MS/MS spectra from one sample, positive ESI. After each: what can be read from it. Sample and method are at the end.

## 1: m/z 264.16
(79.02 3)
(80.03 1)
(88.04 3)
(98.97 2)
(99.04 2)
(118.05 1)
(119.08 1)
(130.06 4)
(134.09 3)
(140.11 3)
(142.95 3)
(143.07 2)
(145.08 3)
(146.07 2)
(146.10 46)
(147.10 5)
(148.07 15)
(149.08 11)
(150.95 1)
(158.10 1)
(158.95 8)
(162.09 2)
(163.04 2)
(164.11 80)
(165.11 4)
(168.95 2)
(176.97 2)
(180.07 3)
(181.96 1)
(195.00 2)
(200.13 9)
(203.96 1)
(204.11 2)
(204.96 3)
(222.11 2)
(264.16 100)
Ion C15H22NO3+, likely [M+H]+ of C15H21NO3; structure open. (p = 0.82). Retention time: 2.1 min.

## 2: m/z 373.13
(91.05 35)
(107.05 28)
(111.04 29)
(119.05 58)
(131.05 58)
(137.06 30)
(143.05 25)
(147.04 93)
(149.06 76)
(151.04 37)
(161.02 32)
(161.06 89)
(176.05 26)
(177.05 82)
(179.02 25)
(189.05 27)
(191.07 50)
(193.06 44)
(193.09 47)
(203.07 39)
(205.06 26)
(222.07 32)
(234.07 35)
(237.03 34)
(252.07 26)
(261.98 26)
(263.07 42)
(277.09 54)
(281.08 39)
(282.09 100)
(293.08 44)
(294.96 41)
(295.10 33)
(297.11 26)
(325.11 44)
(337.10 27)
Ion formula probably C20H21O7+. (p = 0.58). Retention time: 2.2 min.

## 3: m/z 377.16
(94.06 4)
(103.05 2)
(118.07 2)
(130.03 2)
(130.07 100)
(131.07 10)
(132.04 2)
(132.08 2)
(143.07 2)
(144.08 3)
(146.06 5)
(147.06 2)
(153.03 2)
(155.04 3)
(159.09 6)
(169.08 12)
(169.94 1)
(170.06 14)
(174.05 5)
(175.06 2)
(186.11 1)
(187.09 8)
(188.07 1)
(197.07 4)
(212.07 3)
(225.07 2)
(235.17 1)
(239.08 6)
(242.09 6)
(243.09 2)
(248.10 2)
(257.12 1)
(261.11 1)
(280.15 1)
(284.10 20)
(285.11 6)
Ion formula probably C20H25O7+. This scan alone may not settle the call. Retention time: 2.6 min.

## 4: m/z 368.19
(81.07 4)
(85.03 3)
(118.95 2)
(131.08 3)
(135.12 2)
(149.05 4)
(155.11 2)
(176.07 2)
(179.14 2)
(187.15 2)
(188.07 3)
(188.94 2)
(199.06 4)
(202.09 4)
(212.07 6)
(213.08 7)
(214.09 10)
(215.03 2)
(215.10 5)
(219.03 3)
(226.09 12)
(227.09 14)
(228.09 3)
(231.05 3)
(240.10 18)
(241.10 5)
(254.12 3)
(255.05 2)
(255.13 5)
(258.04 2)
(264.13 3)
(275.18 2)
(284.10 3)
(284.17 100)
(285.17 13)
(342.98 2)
Ion formula probably C22H26NO4+. (p = 0.60). Retention time: 3.0 min.

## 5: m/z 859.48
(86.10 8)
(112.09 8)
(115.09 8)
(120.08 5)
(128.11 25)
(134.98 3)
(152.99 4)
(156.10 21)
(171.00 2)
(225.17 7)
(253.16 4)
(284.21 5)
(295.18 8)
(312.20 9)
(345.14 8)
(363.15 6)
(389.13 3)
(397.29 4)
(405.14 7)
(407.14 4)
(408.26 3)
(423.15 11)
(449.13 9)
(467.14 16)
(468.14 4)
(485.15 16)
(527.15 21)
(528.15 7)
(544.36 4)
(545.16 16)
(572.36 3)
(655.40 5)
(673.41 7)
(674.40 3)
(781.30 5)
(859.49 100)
Ion formula probably C44H63N10O8+. (p = 0.58). Retention time: 3.0 min.
Possible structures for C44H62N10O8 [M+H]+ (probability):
- Malpinin A, CC=C(NC(=O)C(Cc1ccccc1)NC(=O)C(CC(C)C)NC(=O)C(CCCNC(=N)N)NC(=O)C(CC(C)C)NC(C)=O)C(=O)NC(Cc1c[nH]c2ccccc12)C(=O)O, p=0.20
- not listed, p=0.80

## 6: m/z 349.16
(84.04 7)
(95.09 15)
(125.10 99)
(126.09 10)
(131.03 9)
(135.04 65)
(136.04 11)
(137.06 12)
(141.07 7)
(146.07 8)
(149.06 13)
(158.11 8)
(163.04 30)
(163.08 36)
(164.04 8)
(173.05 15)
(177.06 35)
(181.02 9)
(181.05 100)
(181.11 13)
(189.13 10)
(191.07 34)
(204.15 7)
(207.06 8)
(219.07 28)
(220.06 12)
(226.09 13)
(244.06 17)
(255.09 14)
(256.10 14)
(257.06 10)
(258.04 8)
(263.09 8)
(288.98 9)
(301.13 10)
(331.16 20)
Ion formula probably C19H25O6+. (p = 0.74). Retention time: 3.2 min.

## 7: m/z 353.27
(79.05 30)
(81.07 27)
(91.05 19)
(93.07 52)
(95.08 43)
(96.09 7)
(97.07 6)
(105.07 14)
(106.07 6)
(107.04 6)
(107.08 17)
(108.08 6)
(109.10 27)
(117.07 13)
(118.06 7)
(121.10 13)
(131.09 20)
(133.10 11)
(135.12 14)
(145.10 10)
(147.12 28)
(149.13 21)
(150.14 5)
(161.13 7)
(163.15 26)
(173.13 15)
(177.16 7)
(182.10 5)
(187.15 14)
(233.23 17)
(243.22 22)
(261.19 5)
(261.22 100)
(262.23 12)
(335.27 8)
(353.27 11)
Probably MG 18:3, C21H36O4, as [M+H]+. (p = 0.89). Retention time: 3.7 min.

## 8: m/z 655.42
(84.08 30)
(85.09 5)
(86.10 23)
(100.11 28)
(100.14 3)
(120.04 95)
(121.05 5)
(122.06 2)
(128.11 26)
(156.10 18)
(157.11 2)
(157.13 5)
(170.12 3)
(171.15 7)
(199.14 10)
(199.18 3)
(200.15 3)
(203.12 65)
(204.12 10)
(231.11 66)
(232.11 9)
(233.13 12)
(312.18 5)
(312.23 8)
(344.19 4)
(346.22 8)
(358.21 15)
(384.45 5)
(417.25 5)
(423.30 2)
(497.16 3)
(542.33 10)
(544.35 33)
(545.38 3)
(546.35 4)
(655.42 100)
[M+H]+ of C35H54N6O6; a weak lead is CCC(C)C1NC(=O)C(CC(C)C)NC(=O)C(C)NC(=O)C(CC(C)C)N(C)C(=O)C2CCCCN2C(=O)c2ccccc2NC1=O or something close to it. Class: Carboxylic acids and derivatives. (p = 0.52). Retention time: 4.0 min.
Possible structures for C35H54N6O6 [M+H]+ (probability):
- CCC(C)C1NC(=O)C(CC(C)C)NC(=O)C(C)NC(=O)C(CC(C)C)N(C)C(=O)C2CCCCN2C(=O)c2ccccc2NC1=O, p=0.41
- not listed, p=0.59

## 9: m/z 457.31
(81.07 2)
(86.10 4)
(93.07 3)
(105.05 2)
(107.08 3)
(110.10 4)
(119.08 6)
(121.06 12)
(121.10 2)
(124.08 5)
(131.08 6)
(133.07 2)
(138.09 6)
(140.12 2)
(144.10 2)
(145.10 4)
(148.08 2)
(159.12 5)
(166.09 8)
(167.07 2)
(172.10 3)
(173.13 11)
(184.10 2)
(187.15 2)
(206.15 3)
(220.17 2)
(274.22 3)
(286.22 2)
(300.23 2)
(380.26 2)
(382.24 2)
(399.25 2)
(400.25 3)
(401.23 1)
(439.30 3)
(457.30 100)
Ion formula probably C27H41N2O4+. (p = 0.63). Retention time: 4.0 min.

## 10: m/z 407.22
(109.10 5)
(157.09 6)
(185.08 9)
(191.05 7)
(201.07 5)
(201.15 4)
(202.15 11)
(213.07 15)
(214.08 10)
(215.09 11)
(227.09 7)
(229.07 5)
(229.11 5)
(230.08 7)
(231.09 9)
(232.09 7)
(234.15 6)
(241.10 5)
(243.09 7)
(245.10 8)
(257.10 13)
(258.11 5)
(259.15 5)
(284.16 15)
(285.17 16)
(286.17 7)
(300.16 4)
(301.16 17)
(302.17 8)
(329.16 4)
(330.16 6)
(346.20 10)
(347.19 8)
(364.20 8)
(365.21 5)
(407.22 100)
Ion formula probably C24H32NaO4+. This scan alone may not settle the call. Retention time: 4.0 min.

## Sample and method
Acquired on: Maxis II HD Bruker q-TOF
Run type: standard
Study: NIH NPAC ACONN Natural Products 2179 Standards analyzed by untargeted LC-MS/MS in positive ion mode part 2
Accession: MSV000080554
